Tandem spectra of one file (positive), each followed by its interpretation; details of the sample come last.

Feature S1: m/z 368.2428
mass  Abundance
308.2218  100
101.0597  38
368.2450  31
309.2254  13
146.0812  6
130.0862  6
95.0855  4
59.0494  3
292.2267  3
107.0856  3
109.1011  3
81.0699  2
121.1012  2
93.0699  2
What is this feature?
Ion formula probably C20H34NO5+. It comes off at 269 s.
Peaks: 95.0855 C7H11+; 101.0597 C5H9O2+; 130.0862 C6H12NO2+; 146.0812 C6H12NO3+; 308.2218 C18H30NO3+ (C2H4O2 lost); 368.2450 precursor

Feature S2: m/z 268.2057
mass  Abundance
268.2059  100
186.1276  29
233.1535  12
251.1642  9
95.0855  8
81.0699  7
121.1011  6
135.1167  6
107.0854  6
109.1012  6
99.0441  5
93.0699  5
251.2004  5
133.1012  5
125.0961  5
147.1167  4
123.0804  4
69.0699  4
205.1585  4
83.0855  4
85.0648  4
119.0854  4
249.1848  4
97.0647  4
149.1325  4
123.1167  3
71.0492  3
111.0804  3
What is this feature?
Ion formula probably C19H26N+. It comes off at 281 s.
Peaks: 69.0699 C5H9+; 81.0699 C6H9+; 83.0855 C6H11+; 93.0699 C7H9+; 95.0855 C7H11+; 107.0854 C8H11+; 109.1012 C8H13+; 119.0854 C9H11+; 121.1011 C9H13+; 123.1167 C9H15+; 133.1012 C10H13+; 135.1167 C10H15+; 147.1167 C11H15+; 149.1325 C11H17+; 186.1276 C13H16N+ (C6H10 lost); 268.2059 precursor

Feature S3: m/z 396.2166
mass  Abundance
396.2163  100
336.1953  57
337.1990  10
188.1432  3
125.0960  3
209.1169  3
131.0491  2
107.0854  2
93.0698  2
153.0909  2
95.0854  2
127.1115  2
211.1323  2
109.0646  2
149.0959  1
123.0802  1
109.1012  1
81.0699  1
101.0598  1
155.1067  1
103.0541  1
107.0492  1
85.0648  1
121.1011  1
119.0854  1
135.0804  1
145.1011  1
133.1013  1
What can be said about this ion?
C24H30NO4+; most likely C24H29NO4 as [M+H]+. No structure assigned. It comes off at 272 s.
Peaks: 125.0960 C8H13O+; 188.1432 C13H18N+; 209.1169 C12H17O3+; 336.1953 C22H26NO2+ (C2H4O2 lost); 396.2163 precursor

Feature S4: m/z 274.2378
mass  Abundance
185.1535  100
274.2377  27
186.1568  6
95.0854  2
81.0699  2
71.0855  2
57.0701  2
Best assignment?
Ion formula probably C15H32NO3+. It comes off at 298 s.
Peaks: 185.1535 C11H21O2+ (C4H11NO lost); 274.2377 precursor

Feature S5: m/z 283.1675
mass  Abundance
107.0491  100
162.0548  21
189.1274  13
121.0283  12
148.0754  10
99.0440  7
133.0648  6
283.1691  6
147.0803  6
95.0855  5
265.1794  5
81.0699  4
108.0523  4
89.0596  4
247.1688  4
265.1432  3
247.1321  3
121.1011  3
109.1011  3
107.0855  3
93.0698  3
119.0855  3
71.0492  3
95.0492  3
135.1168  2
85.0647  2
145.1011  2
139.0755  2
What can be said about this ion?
Small ions: 107.0491 C7H7O+, 99.0440 C5H7O2+, 95.0855 C7H11+. It comes off at 290 s.

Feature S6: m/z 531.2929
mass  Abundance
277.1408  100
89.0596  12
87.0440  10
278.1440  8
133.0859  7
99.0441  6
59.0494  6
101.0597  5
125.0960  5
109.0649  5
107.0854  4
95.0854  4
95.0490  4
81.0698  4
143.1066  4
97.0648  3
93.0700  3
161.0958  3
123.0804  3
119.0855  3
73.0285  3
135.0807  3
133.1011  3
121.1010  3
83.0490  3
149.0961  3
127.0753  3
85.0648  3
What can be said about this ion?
Ion formula probably C28H44NaO8+. It comes off at 259 s.
Peaks: 59.0494 C3H7O+; 87.0440 C4H7O2+; 95.0854 C7H11+; 99.0441 C5H7O2+; 101.0597 C5H9O2+; 107.0854 C8H11+; 109.0649 C7H9O+; 125.0960 C8H13O+; 277.1408 C14H22NaO4+

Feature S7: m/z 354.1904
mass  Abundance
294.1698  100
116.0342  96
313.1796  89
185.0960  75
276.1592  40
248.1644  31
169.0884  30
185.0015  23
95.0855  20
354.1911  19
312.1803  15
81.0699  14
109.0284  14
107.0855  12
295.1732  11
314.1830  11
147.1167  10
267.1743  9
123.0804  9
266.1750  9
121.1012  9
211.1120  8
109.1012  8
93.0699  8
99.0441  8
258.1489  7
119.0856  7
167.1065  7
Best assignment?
Ion formula probably C18H28NO6+. It comes off at 289 s.
Peaks: 81.0699 C6H9+; 93.0699 C7H9+; 95.0855 C7H11+; 99.0441 C5H7O2+; 107.0855 C8H11+; 109.0284 C6H5O2+; 109.1012 C8H13+; 116.0342 C4H6NO3+; 119.0856 C9H11+; 121.1012 C9H13+; 123.0804 C8H11O+; 147.1167 C11H15+; 167.1065 C10H15O2+; 169.0884 C12H11N+•; 185.0960 C13H13O+; 211.1120 C15H15O+; 248.1644 C15H22NO2+; 258.1489 C16H20NO2+ (C2H8O4 lost); 266.1750 C15H24NO3+ (C3H4O3 lost); 276.1592 C16H22NO3+ (C2H6O3 lost); 294.1698 C16H24NO4+ (C2H4O2 lost); 312.1803 C16H26NO5+ (C2H2O lost); 354.1911 precursor

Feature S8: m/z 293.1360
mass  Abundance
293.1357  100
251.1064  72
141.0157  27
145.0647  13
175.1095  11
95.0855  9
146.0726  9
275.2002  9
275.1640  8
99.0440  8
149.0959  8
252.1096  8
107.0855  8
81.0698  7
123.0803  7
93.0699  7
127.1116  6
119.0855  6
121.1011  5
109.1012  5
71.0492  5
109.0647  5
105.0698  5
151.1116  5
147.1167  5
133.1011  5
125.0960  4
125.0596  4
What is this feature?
Composition C14H22NaO5+; not identified further. Another ion of the same compound would help confirm this. It comes off at 269 s.

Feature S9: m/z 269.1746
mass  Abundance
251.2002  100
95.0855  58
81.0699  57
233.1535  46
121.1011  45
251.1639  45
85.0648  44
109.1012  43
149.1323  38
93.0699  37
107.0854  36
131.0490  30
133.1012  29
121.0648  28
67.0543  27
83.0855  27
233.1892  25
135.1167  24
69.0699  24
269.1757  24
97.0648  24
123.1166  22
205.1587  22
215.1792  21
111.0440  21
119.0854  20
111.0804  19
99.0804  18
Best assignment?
Composition C15H25O4+; not identified further. Another ion of the same compound would help confirm this. It comes off at 302 s.
Peaks: 67.0543 C5H7+; 69.0699 C5H9+; 81.0699 C6H9+; 83.0855 C6H11+; 85.0648 C5H9O+; 93.0699 C7H9+; 95.0855 C7H11+; 97.0648 C6H9O+; 99.0804 C6H11O+; 107.0854 C8H11+; 109.1012 C8H13+; 111.0440 C6H7O2+; 111.0804 C7H11O+; 119.0854 C9H11+; 121.0648 C8H9O+; 121.1011 C9H13+; 123.1166 C9H15+; 131.0490 C9H7O+; 133.1012 C10H13+; 135.1167 C10H15+; 149.1323 C11H17+; 205.1587 C14H21O+ (CH2O2 + H2O lost); 233.1535 C15H21O2+ (2 H2O lost); 251.1639 C15H23O3+ (H2O lost); 269.1757 precursor

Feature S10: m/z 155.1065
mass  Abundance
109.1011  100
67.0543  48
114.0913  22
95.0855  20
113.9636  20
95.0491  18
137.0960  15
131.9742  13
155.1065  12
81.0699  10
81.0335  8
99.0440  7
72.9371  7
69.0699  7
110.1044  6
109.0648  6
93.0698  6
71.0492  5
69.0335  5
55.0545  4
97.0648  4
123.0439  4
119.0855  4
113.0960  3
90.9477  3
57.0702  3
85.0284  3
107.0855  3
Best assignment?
C9H15O2+; most likely C9H14O2 as [M+H]+. No structure assigned. It comes off at 285 s.
Peaks: 55.0545 C4H7+; 67.0543 C5H7+ (C4H8O2 lost); 69.0335 C4H5O+ (C5H10O lost); 69.0699 C5H9+ (C4H6O2 lost); 71.0492 C4H7O+ (C5H8O lost); 81.0335 C5H5O+ (C4H10O lost); 81.0699 C6H9+ (C3H6O2 lost); 93.0698 C7H9+ (C2H6O2 lost); 95.0491 C6H7O+ (C3H8O lost); 95.0855 C7H11+ (C2H4O2 lost); 97.0648 C6H9O+ (C3H6O lost); 99.0440 C5H7O2+ (C4H8 lost); 109.0648 C7H9O+ (C2H6O lost); 109.1011 C8H13+ (CH2O2 lost); 137.0960 C9H13O+ (H2O lost); 155.1065 precursor
Candidates for C9H14O2 [M+H]+, with the chance of each: 0.21 5-pent-1-enyloxolan-2-one, CCCC=CC1CCC(=O)O1; 0.79 other

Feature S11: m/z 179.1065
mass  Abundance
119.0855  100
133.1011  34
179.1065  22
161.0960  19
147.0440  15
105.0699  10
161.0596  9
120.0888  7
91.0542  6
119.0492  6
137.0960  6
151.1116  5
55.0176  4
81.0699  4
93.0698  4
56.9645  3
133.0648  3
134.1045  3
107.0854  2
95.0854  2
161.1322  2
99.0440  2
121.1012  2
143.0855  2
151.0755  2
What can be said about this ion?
C11H15O2+; most likely C11H14O2 as [M+H]+. No structure assigned. It comes off at 258 s.
Peaks: 55.0176 C3H3O+; 91.0542 C7H7+ (C4H8O2 lost); 105.0699 C8H9+ (C3H6O2 lost); 119.0492 C8H7O+ (C3H8O lost); 119.0855 C9H11+ (C2H4O2 lost); 133.1011 C10H13+ (CH2O2 lost); 137.0960 C9H13O+ (C2H2O lost); 151.1116 C10H15O+ (CO lost); 161.0960 C11H13O+ (H2O lost); 179.1065 precursor

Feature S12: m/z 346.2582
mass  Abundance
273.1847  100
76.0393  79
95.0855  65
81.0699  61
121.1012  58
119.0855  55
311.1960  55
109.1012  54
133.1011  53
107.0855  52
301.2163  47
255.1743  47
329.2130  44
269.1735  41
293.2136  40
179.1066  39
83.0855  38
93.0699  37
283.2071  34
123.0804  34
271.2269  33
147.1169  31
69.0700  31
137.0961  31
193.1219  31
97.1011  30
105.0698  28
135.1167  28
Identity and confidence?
C18H36NO5+; most likely C18H35NO5 as [M+H]+. No structure assigned. A better scan would help confirm this. It comes off at 293 s.
Peaks: 69.0700 C5H9+; 76.0393 C2H6NO2+; 81.0699 C6H9+; 83.0855 C6H11+; 93.0699 C7H9+; 95.0855 C7H11+; 97.1011 C7H13+; 105.0698 C8H9+; 107.0855 C8H11+; 109.1012 C8H13+; 119.0855 C9H11+; 121.1012 C9H13+; 123.0804 C8H11O+; 133.1011 C10H13+; 135.1167 C10H15+; 137.0961 C9H13O+; 147.1169 C11H15+; 179.1066 C11H15O2+; 271.2269 C16H31O3+ (C2H5NO2 lost)

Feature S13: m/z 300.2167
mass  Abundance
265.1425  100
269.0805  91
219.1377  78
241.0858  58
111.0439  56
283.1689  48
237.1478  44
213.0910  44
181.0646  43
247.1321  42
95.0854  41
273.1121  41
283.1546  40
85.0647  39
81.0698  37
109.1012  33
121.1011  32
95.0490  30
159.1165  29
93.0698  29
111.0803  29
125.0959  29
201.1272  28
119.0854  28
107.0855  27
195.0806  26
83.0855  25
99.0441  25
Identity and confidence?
Ion formula probably C16H30NO4+. It comes off at 256 s.
Peaks: 81.0698 C6H9+; 83.0855 C6H11+; 85.0647 C5H9O+; 93.0698 C7H9+; 95.0490 C6H7O+; 95.0854 C7H11+; 99.0441 C5H7O2+; 107.0855 C8H11+; 109.1012 C8H13+; 111.0439 C6H7O2+; 111.0803 C7H11O+; 119.0854 C9H11+; 121.1011 C9H13+; 125.0959 C8H13O+; 159.1165 C12H15+; 201.1272 C14H17O+ (C2H13NO3 lost); 219.1377 C14H19O2+ (C2H11NO2 lost); 237.1478 C14H21O3+ (C2H9NO lost)

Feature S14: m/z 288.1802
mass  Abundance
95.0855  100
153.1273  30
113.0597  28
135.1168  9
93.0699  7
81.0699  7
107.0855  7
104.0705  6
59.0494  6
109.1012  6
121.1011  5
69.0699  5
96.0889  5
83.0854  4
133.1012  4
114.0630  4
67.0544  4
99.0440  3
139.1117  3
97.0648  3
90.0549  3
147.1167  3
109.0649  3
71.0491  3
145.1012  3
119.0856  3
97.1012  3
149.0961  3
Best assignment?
C14H26NO5+; most likely C14H22O5 as [M+NH4]+. No structure assigned. It comes off at 270 s.
Peaks: 59.0494 C3H7O+; 67.0544 C5H7+; 69.0699 C5H9+; 81.0699 C6H9+; 83.0854 C6H11+; 93.0699 C7H9+; 95.0855 C7H11+; 107.0855 C8H11+; 109.1012 C8H13+; 113.0597 C6H9O2+; 121.1011 C9H13+; 133.1012 C10H13+; 135.1168 C10H15+; 153.1273 C10H17O+

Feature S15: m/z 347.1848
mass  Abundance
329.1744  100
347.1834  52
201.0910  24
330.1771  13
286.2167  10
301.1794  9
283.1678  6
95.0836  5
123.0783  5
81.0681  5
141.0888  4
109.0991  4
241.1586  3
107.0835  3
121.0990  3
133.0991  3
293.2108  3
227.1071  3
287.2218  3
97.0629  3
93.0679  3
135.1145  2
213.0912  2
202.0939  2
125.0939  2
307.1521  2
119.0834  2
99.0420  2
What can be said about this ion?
Ion formula probably C20H27O5+. Another ion of the same compound would help confirm this. It comes off at 284 s.
Peaks: 201.0910 C13H13O2+; 301.1794 C19H25O3+ (CH2O2 lost); 329.1744 C20H25O4+ (H2O lost); 347.1834 precursor

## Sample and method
Source given for the study: built environment
MS platform: Q Exactive
Setting: teaching building
Material: wood surface swab
Method: C18 positive ESI Q Exactive Plus
Extract: 50% ethanol
Surface location: Male Statue
Study: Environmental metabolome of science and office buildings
